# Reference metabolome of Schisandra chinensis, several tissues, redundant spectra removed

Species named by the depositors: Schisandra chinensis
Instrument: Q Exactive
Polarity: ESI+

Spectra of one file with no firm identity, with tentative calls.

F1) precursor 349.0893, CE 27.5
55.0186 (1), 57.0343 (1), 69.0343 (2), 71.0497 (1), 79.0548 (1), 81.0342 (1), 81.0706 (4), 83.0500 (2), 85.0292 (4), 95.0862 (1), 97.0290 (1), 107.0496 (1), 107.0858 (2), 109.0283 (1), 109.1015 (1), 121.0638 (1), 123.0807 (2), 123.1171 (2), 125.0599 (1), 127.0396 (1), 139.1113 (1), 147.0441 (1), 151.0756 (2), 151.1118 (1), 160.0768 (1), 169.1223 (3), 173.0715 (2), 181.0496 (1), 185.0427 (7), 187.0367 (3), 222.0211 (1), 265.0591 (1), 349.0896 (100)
[M+Na]+ of C15H18O8; a weak lead is O=C(O)C=Cc1ccc(OC2OC(CO)C(O)C(O)C2O)cc1 or something close to it. (p = 0.59).
Peak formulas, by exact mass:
  349.0896 C15H18NaO8+ precursor
  187.0367 C9H8NaO3+
  185.0427 C6H10NaO5+
  181.0496 C9H9O4+
  151.1118 C10H15O+
  151.0756 C9H11O2+
  147.0441 C9H7O2+
  139.1113 C9H15O+
  127.0396 C6H7O3+
  125.0599 C7H9O2+
  123.1171 C9H15+
  123.0807 C8H11O+
  109.1015 C8H13+
  109.0283 C6H5O2+
  107.0858 C8H11+
  107.0496 C7H7O+
  97.0290 C5H5O2+
  95.0862 C7H11+
  85.0292 C4H5O2+
  83.0500 C5H7O+
  81.0706 C6H9+
  81.0342 C5H5O+
  79.0548 C6H7+
  71.0497 C4H7O+
  69.0343 C4H5O+
  57.0343 C3H5O+
  55.0186 C3H3O+
Structure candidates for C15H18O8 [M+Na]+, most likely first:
  O=C(O)C=Cc1ccc(OC2OC(CO)C(O)C(O)C2O)cc1: 0.36
  O=C(O)C=Cc1ccccc1OC1OC(CO)C(O)C(O)C1O: 0.04
  none of these: 0.60

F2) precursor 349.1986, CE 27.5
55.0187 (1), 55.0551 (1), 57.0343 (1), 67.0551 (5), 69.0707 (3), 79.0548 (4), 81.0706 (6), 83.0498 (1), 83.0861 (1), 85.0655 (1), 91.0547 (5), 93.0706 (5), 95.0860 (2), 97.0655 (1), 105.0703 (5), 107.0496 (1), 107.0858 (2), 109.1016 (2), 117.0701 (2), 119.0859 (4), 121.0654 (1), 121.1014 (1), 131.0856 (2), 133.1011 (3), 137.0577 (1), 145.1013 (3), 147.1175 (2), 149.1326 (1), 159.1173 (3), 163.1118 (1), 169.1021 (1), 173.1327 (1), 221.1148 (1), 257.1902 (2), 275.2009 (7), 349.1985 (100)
Likely formula C18H30O5 ([M+Na]+, ion C18H30NaO5+). (p = 0.81).
Peak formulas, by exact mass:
  349.1985 C18H30NaO5+ precursor
  275.2009 C18H27O2+ (loss of H3NaO3)
  257.1902 C18H25O+ (loss of H5NaO4)
  221.1148 C11H18NaO3+
  173.1327 C13H17+
  169.1021 C13H13+
  163.1118 C11H15O+
  159.1173 C12H15+
  149.1326 C11H17+
  147.1175 C11H15+
  145.1013 C11H13+
  137.0577 C6H10NaO2+
  133.1011 C10H13+
  131.0856 C10H11+
  121.1014 C9H13+
  121.0654 C8H9O+
  119.0859 C9H11+
  117.0701 C9H9+
  109.1016 C8H13+
  107.0858 C8H11+
  107.0496 C7H7O+
  105.0703 C8H9+
  97.0655 C6H9O+
  95.0860 C7H11+
  93.0706 C7H9+
  91.0547 C7H7+
  85.0655 C5H9O+
  83.0861 C6H11+
  83.0498 C5H7O+
  81.0706 C6H9+
  79.0548 C6H7+
  69.0707 C5H9+
  67.0551 C5H7+
  57.0343 C3H5O+
  55.0551 C4H7+
  55.0187 C3H3O+

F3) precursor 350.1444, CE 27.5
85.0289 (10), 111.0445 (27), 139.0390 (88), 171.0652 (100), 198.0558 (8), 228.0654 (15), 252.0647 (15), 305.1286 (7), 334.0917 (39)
[M+NH4]+ of C14H20O9; a weak lead is COc1ccc(O)c(OC2OC(CO)C(O)C(O)C2O)c1OC or something close to it. Class: Organooxygen compounds. (p = 0.50).
Peak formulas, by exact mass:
  171.0652 C8H11O4+
  139.0390 C7H7O3+
  111.0445 C6H7O2+
  85.0289 C4H5O2+
Structure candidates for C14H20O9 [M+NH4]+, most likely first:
  Koaburaside, COc1cc(OC2OC(CO)C(O)C(O)C2O)cc(OC)c1O: 0.23
  Leonuriside A, COc1cc(O)cc(OC)c1OC1OC(CO)C(O)C(O)C1O: 0.10
  COc1ccc(O)c(OC2OC(CO)C(O)C(O)C2O)c1OC: 0.05
  none of these: 0.62

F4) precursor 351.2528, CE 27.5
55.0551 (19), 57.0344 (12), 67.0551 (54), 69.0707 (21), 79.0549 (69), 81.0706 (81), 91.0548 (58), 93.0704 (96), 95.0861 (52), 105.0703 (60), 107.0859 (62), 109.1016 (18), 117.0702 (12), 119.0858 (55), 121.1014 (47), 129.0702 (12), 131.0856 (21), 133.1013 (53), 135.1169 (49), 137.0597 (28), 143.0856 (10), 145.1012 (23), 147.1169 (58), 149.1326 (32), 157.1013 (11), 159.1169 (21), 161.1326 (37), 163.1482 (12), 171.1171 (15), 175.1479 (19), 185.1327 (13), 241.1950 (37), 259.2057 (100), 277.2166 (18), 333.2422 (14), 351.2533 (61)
Likely formula C21H34O4 ([M+H]+, ion C21H35O4+). (p = 0.93).
Peak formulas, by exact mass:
  351.2533 C21H35O4+ precursor
  333.2422 C21H33O3+ (loss of H2O)
  277.2166 C18H29O2+ (loss of C3H6O2)
  259.2057 C18H27O+ (loss of C3H8O3)
  241.1950 C18H25+
  185.1327 C14H17+
  175.1479 C13H19+
  171.1171 C13H15+
  163.1482 C12H19+
  161.1326 C12H17+
  159.1169 C12H15+
  157.1013 C12H13+
  149.1326 C11H17+
  147.1169 C11H15+
  145.1012 C11H13+
  143.0856 C11H11+
  137.0597 C8H9O2+
  135.1169 C10H15+
  133.1013 C10H13+
  131.0856 C10H11+
  129.0702 C10H9+
  121.1014 C9H13+
  119.0858 C9H11+
  117.0702 C9H9+
  109.1016 C8H13+
  107.0859 C8H11+
  105.0703 C8H9+
  95.0861 C7H11+
  93.0704 C7H9+
  91.0548 C7H7+
  81.0706 C6H9+
  79.0549 C6H7+
  69.0707 C5H9+
  67.0551 C5H7+
  57.0344 C3H5O+
  55.0551 C4H7+

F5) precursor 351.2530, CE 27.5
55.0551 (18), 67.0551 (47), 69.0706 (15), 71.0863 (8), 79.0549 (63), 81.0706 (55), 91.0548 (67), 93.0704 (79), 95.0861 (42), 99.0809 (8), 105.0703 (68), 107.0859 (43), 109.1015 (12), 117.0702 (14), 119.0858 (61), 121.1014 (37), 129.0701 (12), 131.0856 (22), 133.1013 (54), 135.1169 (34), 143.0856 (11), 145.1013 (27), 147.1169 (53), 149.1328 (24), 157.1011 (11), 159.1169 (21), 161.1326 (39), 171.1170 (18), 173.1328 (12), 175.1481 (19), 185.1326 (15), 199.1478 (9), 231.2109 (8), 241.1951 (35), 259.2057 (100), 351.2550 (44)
A weak lead: MG 18:4, C21H34O4, [M+H]+. (p = 0.69).
Peak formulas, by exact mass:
  351.2550 C21H35O4+ precursor
  259.2057 C18H27O+ (loss of C3H8O3)
  241.1951 C18H25+
  231.2109 C17H27+
  185.1326 C14H17+
  175.1481 C13H19+
  173.1328 C13H17+
  171.1170 C13H15+
  161.1326 C12H17+
  159.1169 C12H15+
  157.1011 C12H13+
  149.1328 C11H17+
  147.1169 C11H15+
  145.1013 C11H13+
  143.0856 C11H11+
  135.1169 C10H15+
  133.1013 C10H13+
  131.0856 C10H11+
  129.0701 C10H9+
  121.1014 C9H13+
  119.0858 C9H11+
  117.0702 C9H9+
  109.1015 C8H13+
  107.0859 C8H11+
  105.0703 C8H9+
  99.0809 C6H11O+
  95.0861 C7H11+
  93.0704 C7H9+
  91.0548 C7H7+
  81.0706 C6H9+
  79.0549 C6H7+
  71.0863 C5H11+
  69.0706 C5H9+
  67.0551 C5H7+
  55.0551 C4H7+

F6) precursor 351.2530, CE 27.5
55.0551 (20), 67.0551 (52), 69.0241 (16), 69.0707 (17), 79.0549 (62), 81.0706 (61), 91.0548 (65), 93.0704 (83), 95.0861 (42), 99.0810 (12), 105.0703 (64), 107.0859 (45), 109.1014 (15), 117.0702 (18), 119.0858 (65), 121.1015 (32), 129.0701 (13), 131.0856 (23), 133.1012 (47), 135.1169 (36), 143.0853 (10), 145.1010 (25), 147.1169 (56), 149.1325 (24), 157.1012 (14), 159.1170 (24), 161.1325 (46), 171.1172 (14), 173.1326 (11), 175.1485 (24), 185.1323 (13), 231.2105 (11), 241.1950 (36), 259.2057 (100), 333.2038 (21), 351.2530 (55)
Likely formula C21H34O4 ([M+H]+, ion C21H35O4+). (p = 0.93).
Peak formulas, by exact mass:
  351.2530 C21H35O4+ precursor
  259.2057 C18H27O+ (loss of C3H8O3)
  241.1950 C18H25+
  231.2105 C17H27+
  185.1323 C14H17+
  175.1485 C13H19+
  173.1326 C13H17+
  171.1172 C13H15+
  161.1325 C12H17+
  159.1170 C12H15+
  157.1012 C12H13+
  149.1325 C11H17+
  147.1169 C11H15+
  145.1010 C11H13+
  143.0853 C11H11+
  135.1169 C10H15+
  133.1012 C10H13+
  131.0856 C10H11+
  129.0701 C10H9+
  121.1015 C9H13+
  119.0858 C9H11+
  117.0702 C9H9+
  109.1014 C8H13+
  107.0859 C8H11+
  105.0703 C8H9+
  99.0810 C6H11O+
  95.0861 C7H11+
  93.0704 C7H9+
  91.0548 C7H7+
  81.0706 C6H9+
  79.0549 C6H7+
  69.0707 C5H9+
  67.0551 C5H7+
  55.0551 C4H7+

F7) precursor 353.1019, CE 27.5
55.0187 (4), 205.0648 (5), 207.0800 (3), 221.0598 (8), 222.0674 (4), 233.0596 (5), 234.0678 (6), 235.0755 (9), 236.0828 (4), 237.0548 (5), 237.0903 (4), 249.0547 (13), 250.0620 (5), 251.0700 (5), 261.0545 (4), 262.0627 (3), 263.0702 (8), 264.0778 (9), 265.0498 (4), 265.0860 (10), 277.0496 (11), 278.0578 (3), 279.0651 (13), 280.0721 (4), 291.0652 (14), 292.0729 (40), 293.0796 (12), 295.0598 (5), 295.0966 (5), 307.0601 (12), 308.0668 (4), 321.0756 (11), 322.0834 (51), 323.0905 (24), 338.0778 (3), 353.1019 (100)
Likely formula C20H16O6 ([M+H]+, ion C20H17O6+). (p = 0.78).
Peak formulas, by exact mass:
  353.1019 C20H17O6+ precursor
  322.0834 C19H14O5+•
  321.0756 C19H13O5+ (loss of CH4O)
  307.0601 C18H11O5+ (loss of C2H6O)
  295.0966 C18H15O4+ (loss of C2H2O2)
  295.0598 C17H11O5+ (loss of C3H6O)
  292.0729 C18H12O4+•
  291.0652 C18H11O4+ (loss of C2H6O2)
  279.0651 C17H11O4+ (loss of C3H6O2)
  277.0496 C17H9O4+ (loss of C3H8O2)
  265.0860 C17H13O3+ (loss of C3H4O3)
  265.0498 C16H9O4+ (loss of C4H8O2)
  264.0778 C17H12O3+•
  263.0702 C17H11O3+ (loss of C3H6O3)
  261.0545 C17H9O3+ (loss of C3H8O3)
  251.0700 C16H11O3+
  250.0620 C16H10O3+•
  249.0547 C16H9O3+
  237.0548 C15H9O3+
  235.0755 C16H11O2+
  234.0678 C16H10O2+•
  233.0596 C16H9O2+
  221.0598 C15H9O2+
  207.0800 C15H11O+
  205.0648 C15H9O+
  55.0187 C3H3O+
Structure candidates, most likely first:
  COc1c2c(cc3c1-c1c(cc4c(c1OC)OCO4)C(O)C=CC3)OCO2 as [M+H-H2O]+: 0.07
  COc1cc2cc3c(c(-c4ccc5c(c4)OCO5)c2cc1OC)OCO3 as [M+H]+ (in silico): 0.03
  none of these: 0.90

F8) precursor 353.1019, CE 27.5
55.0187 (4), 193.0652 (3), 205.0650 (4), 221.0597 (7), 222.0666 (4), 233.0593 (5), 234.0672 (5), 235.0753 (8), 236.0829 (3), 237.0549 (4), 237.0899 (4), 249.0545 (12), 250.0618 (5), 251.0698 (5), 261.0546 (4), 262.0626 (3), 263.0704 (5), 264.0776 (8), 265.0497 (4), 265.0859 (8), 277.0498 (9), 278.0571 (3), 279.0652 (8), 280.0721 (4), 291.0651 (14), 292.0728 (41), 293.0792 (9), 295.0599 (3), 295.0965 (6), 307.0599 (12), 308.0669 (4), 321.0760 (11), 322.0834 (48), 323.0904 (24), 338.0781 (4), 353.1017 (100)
Likely formula C20H16O6 ([M+H]+, ion C20H17O6+). (p = 0.78).
Peak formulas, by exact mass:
  353.1017 C20H17O6+ precursor
  322.0834 C19H14O5+•
  321.0760 C19H13O5+ (loss of CH4O)
  307.0599 C18H11O5+ (loss of C2H6O)
  295.0965 C18H15O4+ (loss of C2H2O2)
  295.0599 C17H11O5+ (loss of C3H6O)
  292.0728 C18H12O4+•
  291.0651 C18H11O4+ (loss of C2H6O2)
  279.0652 C17H11O4+ (loss of C3H6O2)
  277.0498 C17H9O4+ (loss of C3H8O2)
  265.0859 C17H13O3+ (loss of C3H4O3)
  265.0497 C16H9O4+ (loss of C4H8O2)
  264.0776 C17H12O3+•
  263.0704 C17H11O3+ (loss of C3H6O3)
  261.0546 C17H9O3+ (loss of C3H8O3)
  251.0698 C16H11O3+
  249.0545 C16H9O3+
  237.0549 C15H9O3+
  235.0753 C16H11O2+
  234.0672 C16H10O2+•
  233.0593 C16H9O2+
  221.0597 C15H9O2+
  205.0650 C15H9O+
  193.0652 C14H9O+
  55.0187 C3H3O+
Structure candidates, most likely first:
  COc1c2c(cc3c1-c1c(cc4c(c1OC)OCO4)C(O)C=CC3)OCO2 as [M+H-H2O]+: 0.07
  COc1cc2cc3c(c(-c4ccc5c(c4)OCO5)c2cc1OC)OCO3 as [M+H]+ (in silico): 0.03
  none of these: 0.90

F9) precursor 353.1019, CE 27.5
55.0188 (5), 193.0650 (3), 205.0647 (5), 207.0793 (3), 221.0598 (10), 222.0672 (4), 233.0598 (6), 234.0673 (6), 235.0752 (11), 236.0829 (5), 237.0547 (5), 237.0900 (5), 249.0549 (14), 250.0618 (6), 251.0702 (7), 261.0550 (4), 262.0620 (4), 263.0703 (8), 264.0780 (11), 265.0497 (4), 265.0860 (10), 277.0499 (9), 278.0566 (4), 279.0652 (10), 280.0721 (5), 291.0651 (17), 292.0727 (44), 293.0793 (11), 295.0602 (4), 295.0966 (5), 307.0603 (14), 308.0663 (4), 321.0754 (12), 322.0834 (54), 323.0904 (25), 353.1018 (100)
Likely formula C20H16O6 ([M+H]+, ion C20H17O6+). (p = 0.78).
Peak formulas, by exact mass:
  353.1018 C20H17O6+ precursor
  322.0834 C19H14O5+•
  321.0754 C19H13O5+ (loss of CH4O)
  307.0603 C18H11O5+ (loss of C2H6O)
  295.0966 C18H15O4+ (loss of C2H2O2)
  295.0602 C17H11O5+ (loss of C3H6O)
  292.0727 C18H12O4+•
  291.0651 C18H11O4+ (loss of C2H6O2)
  279.0652 C17H11O4+ (loss of C3H6O2)
  277.0499 C17H9O4+ (loss of C3H8O2)
  265.0860 C17H13O3+ (loss of C3H4O3)
  265.0497 C16H9O4+ (loss of C4H8O2)
  264.0780 C17H12O3+•
  263.0703 C17H11O3+ (loss of C3H6O3)
  261.0550 C17H9O3+ (loss of C3H8O3)
  251.0702 C16H11O3+
  249.0549 C16H9O3+
  237.0547 C15H9O3+
  235.0752 C16H11O2+
  234.0673 C16H10O2+•
  233.0598 C16H9O2+
  221.0598 C15H9O2+
  205.0647 C15H9O+
  193.0650 C14H9O+
  55.0188 C3H3O+
Structure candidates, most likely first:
  COc1c2c(cc3c1-c1c(cc4c(c1OC)OCO4)C(O)C=CC3)OCO2 as [M+H-H2O]+: 0.07
  COc1cc2cc3c(c(-c4ccc5c(c4)OCO5)c2cc1OC)OCO3 as [M+H]+ (in silico): 0.03
  none of these: 0.90

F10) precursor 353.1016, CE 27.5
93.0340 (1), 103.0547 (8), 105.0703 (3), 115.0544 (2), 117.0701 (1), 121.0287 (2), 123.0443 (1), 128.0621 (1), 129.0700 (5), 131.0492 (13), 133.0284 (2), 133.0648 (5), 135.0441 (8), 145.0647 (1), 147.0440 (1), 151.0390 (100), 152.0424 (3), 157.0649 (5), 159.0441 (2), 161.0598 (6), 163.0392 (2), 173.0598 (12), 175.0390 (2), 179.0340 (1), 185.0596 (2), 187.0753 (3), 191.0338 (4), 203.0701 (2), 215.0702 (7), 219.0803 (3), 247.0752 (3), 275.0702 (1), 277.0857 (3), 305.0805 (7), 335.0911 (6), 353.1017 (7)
Best ion formula, uncertain: C20H17O6+. (p = 0.86).
Peak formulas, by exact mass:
  353.1017 C20H17O6+ precursor
  335.0911 C20H15O5+ (loss of H2O)
  305.0805 C19H13O4+ (loss of CH4O2)
  215.0702 C13H11O3+
  173.0598 C11H9O2+
  161.0598 C10H9O2+
  157.0649 C11H9O+
  151.0390 C8H7O3+
  135.0441 C8H7O2+
  133.0648 C9H9O+
  131.0492 C9H7O+
  129.0700 C10H9+
  103.0547 C8H7+

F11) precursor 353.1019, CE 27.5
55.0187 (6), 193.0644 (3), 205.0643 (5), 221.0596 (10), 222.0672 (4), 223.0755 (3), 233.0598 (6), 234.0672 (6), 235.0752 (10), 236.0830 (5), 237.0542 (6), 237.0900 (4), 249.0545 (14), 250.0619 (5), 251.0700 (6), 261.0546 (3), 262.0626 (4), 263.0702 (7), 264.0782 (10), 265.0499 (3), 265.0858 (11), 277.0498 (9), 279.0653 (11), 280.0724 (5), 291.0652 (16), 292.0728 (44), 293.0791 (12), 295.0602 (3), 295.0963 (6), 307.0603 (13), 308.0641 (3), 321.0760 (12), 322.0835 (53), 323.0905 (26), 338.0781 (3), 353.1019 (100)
Likely formula C20H16O6 ([M+H]+, ion C20H17O6+). (p = 0.78).
Peak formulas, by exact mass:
  353.1019 C20H17O6+ precursor
  322.0835 C19H14O5+•
  321.0760 C19H13O5+ (loss of CH4O)
  307.0603 C18H11O5+ (loss of C2H6O)
  295.0963 C18H15O4+ (loss of C2H2O2)
  295.0602 C17H11O5+ (loss of C3H6O)
  292.0728 C18H12O4+•
  291.0652 C18H11O4+ (loss of C2H6O2)
  279.0653 C17H11O4+ (loss of C3H6O2)
  277.0498 C17H9O4+ (loss of C3H8O2)
  265.0858 C17H13O3+ (loss of C3H4O3)
  265.0499 C16H9O4+ (loss of C4H8O2)
  264.0782 C17H12O3+•
  263.0702 C17H11O3+ (loss of C3H6O3)
  261.0546 C17H9O3+ (loss of C3H8O3)
  251.0700 C16H11O3+
  249.0545 C16H9O3+
  237.0542 C15H9O3+
  235.0752 C16H11O2+
  234.0672 C16H10O2+•
  233.0598 C16H9O2+
  223.0755 C15H11O2+
  221.0596 C15H9O2+
  205.0643 C15H9O+
  193.0644 C14H9O+
  55.0187 C3H3O+
Structure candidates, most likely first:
  COc1c2c(cc3c1-c1c(cc4c(c1OC)OCO4)C(O)C=CC3)OCO2 as [M+H-H2O]+: 0.07
  COc1cc2cc3c(c(-c4ccc5c(c4)OCO5)c2cc1OC)OCO3 as [M+H]+ (in silico): 0.03
  none of these: 0.90

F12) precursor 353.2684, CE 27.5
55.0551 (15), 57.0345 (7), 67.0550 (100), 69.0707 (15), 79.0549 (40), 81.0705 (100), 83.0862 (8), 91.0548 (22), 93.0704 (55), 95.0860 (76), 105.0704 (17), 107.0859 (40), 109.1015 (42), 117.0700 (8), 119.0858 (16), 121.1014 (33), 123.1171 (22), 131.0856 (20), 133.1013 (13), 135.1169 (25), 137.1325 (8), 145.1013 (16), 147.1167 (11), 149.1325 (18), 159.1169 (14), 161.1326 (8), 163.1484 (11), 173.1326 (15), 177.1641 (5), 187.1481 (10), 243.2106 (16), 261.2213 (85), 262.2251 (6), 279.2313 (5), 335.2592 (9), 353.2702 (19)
A weak lead: MG 18:3, C21H36O4, [M+H]+. (p = 0.57).
Peak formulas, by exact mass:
  353.2702 C21H37O4+ precursor
  335.2592 C21H35O3+ (loss of H2O)
  261.2213 C18H29O+ (loss of C3H8O3)
  243.2106 C18H27+
  187.1481 C14H19+
  177.1641 C13H21+
  173.1326 C13H17+
  163.1484 C12H19+
  161.1326 C12H17+
  159.1169 C12H15+
  149.1325 C11H17+
  147.1167 C11H15+
  145.1013 C11H13+
  137.1325 C10H17+
  135.1169 C10H15+
  133.1013 C10H13+
  131.0856 C10H11+
  123.1171 C9H15+
  121.1014 C9H13+
  119.0858 C9H11+
  117.0700 C9H9+
  109.1015 C8H13+
  107.0859 C8H11+
  105.0704 C8H9+
  95.0860 C7H11+
  93.0704 C7H9+
  91.0548 C7H7+
  83.0862 C6H11+
  81.0705 C6H9+
  79.0549 C6H7+
  69.0707 C5H9+
  67.0550 C5H7+
  57.0345 C3H5O+
  55.0551 C4H7+

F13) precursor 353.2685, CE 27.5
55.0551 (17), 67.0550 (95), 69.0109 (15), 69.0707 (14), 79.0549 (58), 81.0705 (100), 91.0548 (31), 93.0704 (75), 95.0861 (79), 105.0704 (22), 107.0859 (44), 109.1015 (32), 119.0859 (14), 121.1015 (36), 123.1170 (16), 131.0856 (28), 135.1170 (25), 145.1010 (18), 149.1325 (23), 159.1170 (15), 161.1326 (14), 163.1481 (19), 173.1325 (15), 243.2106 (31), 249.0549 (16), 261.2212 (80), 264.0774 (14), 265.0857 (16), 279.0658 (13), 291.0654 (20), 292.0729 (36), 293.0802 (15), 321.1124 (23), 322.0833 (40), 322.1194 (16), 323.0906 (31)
A weak lead: MG 18:3, C21H36O4, [M+H]+. (p = 0.55).
Peak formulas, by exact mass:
  261.2212 C18H29O+ (loss of C3H8O3)
  243.2106 C18H27+
  173.1325 C13H17+
  163.1481 C12H19+
  161.1326 C12H17+
  159.1170 C12H15+
  149.1325 C11H17+
  145.1010 C11H13+
  135.1170 C10H15+
  131.0856 C10H11+
  123.1170 C9H15+
  121.1015 C9H13+
  119.0859 C9H11+
  109.1015 C8H13+
  107.0859 C8H11+
  105.0704 C8H9+
  95.0861 C7H11+
  93.0704 C7H9+
  91.0548 C7H7+
  81.0705 C6H9+
  79.0549 C6H7+
  69.0707 C5H9+
  67.0550 C5H7+
  55.0551 C4H7+

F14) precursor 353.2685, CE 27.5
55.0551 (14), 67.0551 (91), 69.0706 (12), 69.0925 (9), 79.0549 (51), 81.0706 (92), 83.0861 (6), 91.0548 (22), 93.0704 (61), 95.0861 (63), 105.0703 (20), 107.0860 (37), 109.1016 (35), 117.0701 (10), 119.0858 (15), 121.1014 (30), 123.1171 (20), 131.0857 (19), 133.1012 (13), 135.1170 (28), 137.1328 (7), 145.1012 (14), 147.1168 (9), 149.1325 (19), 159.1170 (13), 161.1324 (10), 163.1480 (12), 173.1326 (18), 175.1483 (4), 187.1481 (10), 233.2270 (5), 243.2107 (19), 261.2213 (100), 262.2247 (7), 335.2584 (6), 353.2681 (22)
A weak lead: MG 18:3, C21H36O4, [M+H]+. (p = 0.57).
Peak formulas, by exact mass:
  353.2681 C21H37O4+ precursor
  335.2584 C21H35O3+ (loss of H2O)
  261.2213 C18H29O+ (loss of C3H8O3)
  243.2107 C18H27+
  233.2270 C17H29+
  187.1481 C14H19+
  175.1483 C13H19+
  173.1326 C13H17+
  163.1480 C12H19+
  161.1324 C12H17+
  159.1170 C12H15+
  149.1325 C11H17+
  147.1168 C11H15+
  145.1012 C11H13+
  137.1328 C10H17+
  135.1170 C10H15+
  133.1012 C10H13+
  131.0857 C10H11+
  123.1171 C9H15+
  121.1014 C9H13+
  119.0858 C9H11+
  117.0701 C9H9+
  109.1016 C8H13+
  107.0860 C8H11+
  105.0703 C8H9+
  95.0861 C7H11+
  93.0704 C7H9+
  91.0548 C7H7+
  83.0861 C6H11+
  81.0706 C6H9+
  79.0549 C6H7+
  69.0706 C5H9+
  67.0551 C5H7+
  55.0551 C4H7+

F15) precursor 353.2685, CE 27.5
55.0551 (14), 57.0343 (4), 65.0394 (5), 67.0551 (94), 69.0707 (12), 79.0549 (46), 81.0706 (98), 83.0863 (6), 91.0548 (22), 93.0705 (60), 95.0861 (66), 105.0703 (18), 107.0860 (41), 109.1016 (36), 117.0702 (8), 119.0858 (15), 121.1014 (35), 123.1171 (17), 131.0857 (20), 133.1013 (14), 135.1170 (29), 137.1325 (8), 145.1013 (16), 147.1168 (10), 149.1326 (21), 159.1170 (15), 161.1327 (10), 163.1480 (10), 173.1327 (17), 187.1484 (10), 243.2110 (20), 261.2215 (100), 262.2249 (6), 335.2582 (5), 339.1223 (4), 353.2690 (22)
A weak lead: MG 18:3, C21H36O4, [M+H]+. (p = 0.57).
Peak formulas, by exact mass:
  353.2690 C21H37O4+ precursor
  335.2582 C21H35O3+ (loss of H2O)
  261.2215 C18H29O+ (loss of C3H8O3)
  243.2110 C18H27+
  187.1484 C14H19+
  173.1327 C13H17+
  163.1480 C12H19+
  161.1327 C12H17+
  159.1170 C12H15+
  149.1326 C11H17+
  147.1168 C11H15+
  145.1013 C11H13+
  137.1325 C10H17+
  135.1170 C10H15+
  133.1013 C10H13+
  131.0857 C10H11+
  123.1171 C9H15+
  121.1014 C9H13+
  119.0858 C9H11+
  117.0702 C9H9+
  109.1016 C8H13+
  107.0860 C8H11+
  105.0703 C8H9+
  95.0861 C7H11+
  93.0705 C7H9+
  91.0548 C7H7+
  83.0863 C6H11+
  81.0706 C6H9+
  79.0549 C6H7+
  69.0707 C5H9+
  67.0551 C5H7+
  65.0394 C5H5+
  57.0343 C3H5O+
  55.0551 C4H7+

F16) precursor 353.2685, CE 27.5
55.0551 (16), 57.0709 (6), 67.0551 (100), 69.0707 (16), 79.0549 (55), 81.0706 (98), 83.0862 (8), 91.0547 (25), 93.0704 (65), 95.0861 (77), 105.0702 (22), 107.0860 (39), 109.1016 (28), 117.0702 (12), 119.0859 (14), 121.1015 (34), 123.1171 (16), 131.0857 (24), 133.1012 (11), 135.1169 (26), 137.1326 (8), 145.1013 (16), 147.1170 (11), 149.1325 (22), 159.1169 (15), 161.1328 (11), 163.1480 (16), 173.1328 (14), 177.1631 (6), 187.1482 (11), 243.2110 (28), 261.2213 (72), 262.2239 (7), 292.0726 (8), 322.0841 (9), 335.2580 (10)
A weak lead: MG 18:3, C21H36O4, [M+H]+. (p = 0.57).
Peak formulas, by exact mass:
  335.2580 C21H35O3+ (loss of H2O)
  261.2213 C18H29O+ (loss of C3H8O3)
  243.2110 C18H27+
  187.1482 C14H19+
  173.1328 C13H17+
  163.1480 C12H19+
  161.1328 C12H17+
  159.1169 C12H15+
  149.1325 C11H17+
  147.1170 C11H15+
  145.1013 C11H13+
  137.1326 C10H17+
  135.1169 C10H15+
  133.1012 C10H13+
  131.0857 C10H11+
  123.1171 C9H15+
  121.1015 C9H13+
  119.0859 C9H11+
  117.0702 C9H9+
  109.1016 C8H13+
  107.0860 C8H11+
  105.0702 C8H9+
  95.0861 C7H11+
  93.0704 C7H9+
  91.0547 C7H7+
  83.0862 C6H11+
  81.0706 C6H9+
  79.0549 C6H7+
  69.0707 C5H9+
  67.0551 C5H7+
  57.0709 C4H9+
  55.0551 C4H7+
